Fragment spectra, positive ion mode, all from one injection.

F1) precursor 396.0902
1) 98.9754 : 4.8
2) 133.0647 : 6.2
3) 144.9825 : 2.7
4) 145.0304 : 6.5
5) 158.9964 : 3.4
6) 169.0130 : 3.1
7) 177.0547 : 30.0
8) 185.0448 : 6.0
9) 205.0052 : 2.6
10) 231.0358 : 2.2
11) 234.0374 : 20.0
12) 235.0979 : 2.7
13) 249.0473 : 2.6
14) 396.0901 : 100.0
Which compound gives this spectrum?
[M+Na]+ of C15H19NO10; a weak lead is DIMBOA + O-Hex, COc1ccc2c(c1)OC(OC1OC(CO)C(O)C(O)C1O)C(=O)N2O or something close to it. A better scan would help confirm this. (p = 0.63). Eluted at 106 s.
Ranked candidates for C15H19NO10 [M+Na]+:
- DIMBOA + O-Hex, COc1ccc2c(c1)OC(OC1OC(CO)C(O)C(O)C1O)C(=O)N2O (0.63)
- COc1ccc2c(c1)OC(O)C(=O)N2OC1OC(CO)C(O)C(O)C1O (0.03)
- not listed (0.34)
Peaks:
- m/z 133.0647 C9H9O+
- m/z 169.0130 C7H5O5+
- m/z 177.0547 C10H9O3+
- m/z 185.0448 C8H9O5+
- m/z 231.0358 C5H11O10+
- m/z 234.0374 C9H9NNaO5+
- m/z 396.0901 C15H19NNaO10+ (precursor)

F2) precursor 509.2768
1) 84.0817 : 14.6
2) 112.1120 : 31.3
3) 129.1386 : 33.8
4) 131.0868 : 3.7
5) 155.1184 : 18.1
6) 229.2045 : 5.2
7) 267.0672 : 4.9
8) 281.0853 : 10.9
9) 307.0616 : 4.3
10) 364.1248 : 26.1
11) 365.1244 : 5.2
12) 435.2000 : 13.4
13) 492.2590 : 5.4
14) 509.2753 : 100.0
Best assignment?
Likely formula C28H36N4O5 ([M+H]+, ion C28H37N4O5+). A better scan would help confirm this. (p = 0.92). Eluted at 107 s.
Peaks:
- m/z 84.0817 C5H10N+
- m/z 112.1120 C7H14N+
- m/z 129.1386 C7H17N2+
- m/z 155.1184 C8H15N2O+
- m/z 365.1244 C19H17N4O4+
- m/z 509.2753 C28H37N4O5+ (precursor)

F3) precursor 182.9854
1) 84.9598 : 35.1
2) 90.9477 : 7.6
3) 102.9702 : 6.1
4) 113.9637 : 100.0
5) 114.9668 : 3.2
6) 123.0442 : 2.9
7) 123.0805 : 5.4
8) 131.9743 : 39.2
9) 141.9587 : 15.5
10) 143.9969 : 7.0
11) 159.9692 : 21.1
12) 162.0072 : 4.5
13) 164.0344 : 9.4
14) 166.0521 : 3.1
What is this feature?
Reads as inorganic or metal-containing ion. (p = 0.80). Eluted at 110 s.

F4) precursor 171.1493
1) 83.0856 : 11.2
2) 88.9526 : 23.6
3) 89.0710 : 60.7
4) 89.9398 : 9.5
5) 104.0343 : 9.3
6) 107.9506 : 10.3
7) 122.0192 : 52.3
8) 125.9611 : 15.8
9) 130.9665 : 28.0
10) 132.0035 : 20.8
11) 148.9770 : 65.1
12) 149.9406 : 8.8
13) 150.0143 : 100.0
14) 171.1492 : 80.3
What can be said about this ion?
Best ion formula, uncertain: C9H19N2O+. The call may need more than this one scan. Some main peaks are unassigned, so the spectrum may be mixed. Eluted at 110 s.

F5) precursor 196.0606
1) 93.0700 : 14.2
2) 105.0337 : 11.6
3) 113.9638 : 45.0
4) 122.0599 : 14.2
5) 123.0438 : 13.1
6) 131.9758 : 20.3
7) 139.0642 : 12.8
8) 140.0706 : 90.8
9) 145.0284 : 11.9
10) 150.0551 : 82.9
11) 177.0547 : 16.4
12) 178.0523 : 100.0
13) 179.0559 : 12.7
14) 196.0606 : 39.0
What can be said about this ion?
Likely formula C9H9NO4 ([M+H]+, ion C9H10NO4+). Eluted at 110 s.

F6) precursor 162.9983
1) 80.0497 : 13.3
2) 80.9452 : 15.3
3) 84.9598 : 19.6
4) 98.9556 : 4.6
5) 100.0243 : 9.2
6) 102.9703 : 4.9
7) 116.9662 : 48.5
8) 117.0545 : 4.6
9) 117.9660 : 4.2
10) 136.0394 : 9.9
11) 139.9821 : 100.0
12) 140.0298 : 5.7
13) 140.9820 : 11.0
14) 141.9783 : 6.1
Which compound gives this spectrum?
Reads as inorganic or metal-containing ion. (p = 0.80). Eluted at 111 s.

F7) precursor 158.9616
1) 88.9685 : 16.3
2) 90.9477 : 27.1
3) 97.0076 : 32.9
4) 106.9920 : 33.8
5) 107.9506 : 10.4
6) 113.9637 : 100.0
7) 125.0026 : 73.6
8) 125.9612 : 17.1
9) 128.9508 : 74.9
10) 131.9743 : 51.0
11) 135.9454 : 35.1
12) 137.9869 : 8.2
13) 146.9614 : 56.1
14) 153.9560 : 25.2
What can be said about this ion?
Reads as inorganic or metal-containing ion. (p = 0.80). Eluted at 111 s.

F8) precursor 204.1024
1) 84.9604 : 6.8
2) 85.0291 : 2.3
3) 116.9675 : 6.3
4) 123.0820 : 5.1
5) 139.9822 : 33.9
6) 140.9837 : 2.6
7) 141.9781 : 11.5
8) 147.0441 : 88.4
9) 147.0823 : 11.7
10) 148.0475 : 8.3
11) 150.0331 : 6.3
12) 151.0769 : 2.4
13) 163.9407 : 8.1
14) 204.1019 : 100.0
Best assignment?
Best ion formula, uncertain: C12H14NO2+. (p = 0.82). Eluted at 111 s.
Peaks:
- m/z 147.0441 C9H7O2+ loss of C3H7N
- m/z 204.1019 C12H14NO2+ (precursor)

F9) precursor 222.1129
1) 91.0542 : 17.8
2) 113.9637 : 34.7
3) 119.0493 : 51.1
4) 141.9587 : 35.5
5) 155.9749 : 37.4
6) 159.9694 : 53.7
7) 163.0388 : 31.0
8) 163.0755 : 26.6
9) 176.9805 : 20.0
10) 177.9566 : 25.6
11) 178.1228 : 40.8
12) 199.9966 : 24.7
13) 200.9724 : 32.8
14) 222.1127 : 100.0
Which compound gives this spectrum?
Best ion formula, uncertain: C12H16NO3+. Eluted at 111 s.

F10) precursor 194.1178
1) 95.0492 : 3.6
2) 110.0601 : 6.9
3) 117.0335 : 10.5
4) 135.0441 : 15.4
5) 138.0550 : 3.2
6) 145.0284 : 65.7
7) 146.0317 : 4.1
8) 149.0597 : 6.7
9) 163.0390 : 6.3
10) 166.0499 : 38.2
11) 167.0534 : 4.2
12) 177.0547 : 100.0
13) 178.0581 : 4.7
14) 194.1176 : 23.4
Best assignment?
Best ion formula, uncertain: C11H16NO2+. A better scan would help confirm this. Some main peaks are unassigned, so the spectrum may be mixed. Eluted at 113 s.

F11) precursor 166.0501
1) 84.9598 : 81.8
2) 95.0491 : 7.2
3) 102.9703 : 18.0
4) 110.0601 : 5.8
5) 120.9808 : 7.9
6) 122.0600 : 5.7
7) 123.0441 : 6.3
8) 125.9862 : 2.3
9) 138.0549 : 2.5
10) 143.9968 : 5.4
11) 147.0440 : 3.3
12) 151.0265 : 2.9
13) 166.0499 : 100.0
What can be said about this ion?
The ion is C8H8NO3+. Possibly formed in the source. Eluted at 113 s.

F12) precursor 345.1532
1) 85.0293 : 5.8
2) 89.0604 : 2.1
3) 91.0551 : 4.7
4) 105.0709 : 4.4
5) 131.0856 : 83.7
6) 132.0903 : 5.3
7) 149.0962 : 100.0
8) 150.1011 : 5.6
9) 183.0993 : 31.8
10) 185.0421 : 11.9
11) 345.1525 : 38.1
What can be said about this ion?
Best ion formula, uncertain: C14H26NaO8+. A better scan would help confirm this. (p = 0.64). Eluted at 116 s.
Peaks:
- m/z 85.0293 C4H5O2+
- m/z 91.0551 C7H7+
- m/z 105.0709 C8H9+
- m/z 131.0856 C10H11+
- m/z 149.0962 C10H13O+
- m/z 183.0993 C8H16NaO3+
- m/z 185.0421 C6H10NaO5+
- m/z 345.1525 C14H26NaO8+ (precursor)

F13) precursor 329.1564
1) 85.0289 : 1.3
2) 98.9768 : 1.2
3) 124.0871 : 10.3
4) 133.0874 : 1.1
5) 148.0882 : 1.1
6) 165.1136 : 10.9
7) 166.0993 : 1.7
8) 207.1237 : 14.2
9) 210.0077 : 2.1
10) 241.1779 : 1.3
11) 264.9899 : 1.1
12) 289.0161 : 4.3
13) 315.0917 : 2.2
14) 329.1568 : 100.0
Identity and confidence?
Small ions: 165.1136 C8H13N4+, 124.0871 C6H10N3+, 85.0289 C4H5O2+. Eluted at 117 s.

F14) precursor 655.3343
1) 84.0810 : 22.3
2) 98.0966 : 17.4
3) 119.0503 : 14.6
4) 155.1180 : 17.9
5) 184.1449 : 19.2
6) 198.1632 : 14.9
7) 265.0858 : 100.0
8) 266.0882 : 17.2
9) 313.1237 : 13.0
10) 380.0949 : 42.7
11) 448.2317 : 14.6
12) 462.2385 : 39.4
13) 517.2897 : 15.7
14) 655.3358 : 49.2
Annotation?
Likely formula C34H46N4O9 ([M+H]+, ion C34H47N4O9+). A better scan would help confirm this. (p = 0.73). Eluted at 117 s.
Peaks:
- m/z 84.0810 C5H10N+
- m/z 98.0966 C6H12N+
- m/z 155.1180 C8H15N2O+
- m/z 184.1449 C9H18N3O+
- m/z 265.0858 C17H13O3+
- m/z 313.1237 C10H21N2O9+
- m/z 462.2385 C27H32N3O4+
- m/z 517.2897 C28H41N2O7+
- m/z 655.3358 C34H47N4O9+ (precursor)

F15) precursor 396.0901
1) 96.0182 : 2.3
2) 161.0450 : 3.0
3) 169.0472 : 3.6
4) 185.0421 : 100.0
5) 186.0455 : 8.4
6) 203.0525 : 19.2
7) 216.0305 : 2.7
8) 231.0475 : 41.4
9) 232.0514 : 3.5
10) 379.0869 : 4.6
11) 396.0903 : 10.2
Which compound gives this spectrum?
[M+Na]+ of C15H19NO10; probably DIMBOA + O-Hex, COc1ccc2c(c1)OC(OC1OC(CO)C(O)C(O)C1O)C(=O)N2O or a near isomer. (p = 0.86). Eluted at 119 s.
Ranked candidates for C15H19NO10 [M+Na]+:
- DIMBOA + O-Hex, COc1ccc2c(c1)OC(OC1OC(CO)C(O)C(O)C1O)C(=O)N2O (0.86)
- not listed (0.14)
Peaks:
- m/z 185.0421 C6H10NaO5+
- m/z 203.0525 C6H12NaO6+
- m/z 231.0475 C7H12NaO7+
- m/z 396.0903 C15H19NNaO10+ (precursor)

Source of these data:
Sample origin: Zea mays
Mass spectrometer: Q-Exactive
Preparation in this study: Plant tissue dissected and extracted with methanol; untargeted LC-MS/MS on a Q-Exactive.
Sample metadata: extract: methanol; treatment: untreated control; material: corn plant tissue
Study: Corn-Bacillus Interaction V
Tags: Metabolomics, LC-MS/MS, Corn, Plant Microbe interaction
